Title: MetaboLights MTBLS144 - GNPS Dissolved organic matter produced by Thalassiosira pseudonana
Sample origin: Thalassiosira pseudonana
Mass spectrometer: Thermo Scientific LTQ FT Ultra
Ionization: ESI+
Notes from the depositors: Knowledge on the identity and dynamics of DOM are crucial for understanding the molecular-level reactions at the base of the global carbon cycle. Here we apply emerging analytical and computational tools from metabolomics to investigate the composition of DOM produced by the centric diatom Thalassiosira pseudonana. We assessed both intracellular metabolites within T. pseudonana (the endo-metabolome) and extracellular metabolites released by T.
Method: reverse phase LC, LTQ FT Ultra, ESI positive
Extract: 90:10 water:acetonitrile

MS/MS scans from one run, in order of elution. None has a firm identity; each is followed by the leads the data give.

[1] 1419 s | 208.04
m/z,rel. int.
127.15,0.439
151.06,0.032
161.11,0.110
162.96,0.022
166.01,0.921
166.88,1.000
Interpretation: Reads as inorganic or metal-containing ion. A better scan would help confirm this.

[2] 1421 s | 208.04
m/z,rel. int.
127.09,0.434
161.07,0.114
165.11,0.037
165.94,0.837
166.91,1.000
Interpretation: Reads as inorganic or metal-containing ion. A better scan would help confirm this.

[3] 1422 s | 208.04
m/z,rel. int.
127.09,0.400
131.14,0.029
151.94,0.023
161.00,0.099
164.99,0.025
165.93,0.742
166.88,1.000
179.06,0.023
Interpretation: Reads as inorganic or metal-containing ion. A better scan would help confirm this.

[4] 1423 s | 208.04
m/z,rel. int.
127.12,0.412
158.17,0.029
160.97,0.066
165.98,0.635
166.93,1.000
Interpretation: Reads as inorganic or metal-containing ion. A better scan would help confirm this.

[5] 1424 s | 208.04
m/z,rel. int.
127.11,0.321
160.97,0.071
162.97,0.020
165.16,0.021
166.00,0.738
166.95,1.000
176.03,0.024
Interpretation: Reads as inorganic or metal-containing ion. A better scan would help confirm this.

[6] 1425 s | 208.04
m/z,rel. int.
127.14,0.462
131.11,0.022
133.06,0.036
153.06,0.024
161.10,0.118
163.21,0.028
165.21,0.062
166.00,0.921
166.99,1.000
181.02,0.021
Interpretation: Reads as inorganic or metal-containing ion. A better scan would help confirm this.

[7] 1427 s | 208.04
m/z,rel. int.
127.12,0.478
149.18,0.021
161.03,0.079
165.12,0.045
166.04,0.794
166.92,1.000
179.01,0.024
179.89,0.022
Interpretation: Reads as inorganic or metal-containing ion. A better scan would help confirm this.

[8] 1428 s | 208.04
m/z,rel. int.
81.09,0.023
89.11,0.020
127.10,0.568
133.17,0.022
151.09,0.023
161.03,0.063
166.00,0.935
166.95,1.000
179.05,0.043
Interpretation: Reads as inorganic or metal-containing ion. A better scan would help confirm this.

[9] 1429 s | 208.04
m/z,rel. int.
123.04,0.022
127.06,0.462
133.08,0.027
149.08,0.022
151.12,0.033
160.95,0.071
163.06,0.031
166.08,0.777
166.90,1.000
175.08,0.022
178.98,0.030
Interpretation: Reads as inorganic or metal-containing ion. A better scan would help confirm this.

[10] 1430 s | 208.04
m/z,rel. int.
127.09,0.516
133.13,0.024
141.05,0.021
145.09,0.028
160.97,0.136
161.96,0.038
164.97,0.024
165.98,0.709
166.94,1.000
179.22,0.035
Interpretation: Reads as inorganic or metal-containing ion. A better scan would help confirm this.

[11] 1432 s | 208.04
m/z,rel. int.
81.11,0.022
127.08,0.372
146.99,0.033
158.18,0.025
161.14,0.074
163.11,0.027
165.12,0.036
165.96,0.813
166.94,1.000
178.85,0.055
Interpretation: Reads as inorganic or metal-containing ion. A better scan would help confirm this.

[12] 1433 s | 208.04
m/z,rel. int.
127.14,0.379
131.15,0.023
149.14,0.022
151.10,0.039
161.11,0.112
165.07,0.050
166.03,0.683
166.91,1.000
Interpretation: Reads as inorganic or metal-containing ion. A better scan would help confirm this.

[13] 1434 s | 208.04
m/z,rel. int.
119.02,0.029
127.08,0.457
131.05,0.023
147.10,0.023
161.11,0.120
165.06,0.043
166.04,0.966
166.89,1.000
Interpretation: Reads as inorganic or metal-containing ion. A better scan would help confirm this.

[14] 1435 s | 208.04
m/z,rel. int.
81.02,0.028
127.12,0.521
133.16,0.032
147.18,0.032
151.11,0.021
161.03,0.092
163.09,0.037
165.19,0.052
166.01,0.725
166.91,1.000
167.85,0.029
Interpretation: Reads as inorganic or metal-containing ion. A better scan would help confirm this.

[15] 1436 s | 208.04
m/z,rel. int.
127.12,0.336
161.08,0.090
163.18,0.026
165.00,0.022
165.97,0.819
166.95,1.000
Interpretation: Reads as inorganic or metal-containing ion.
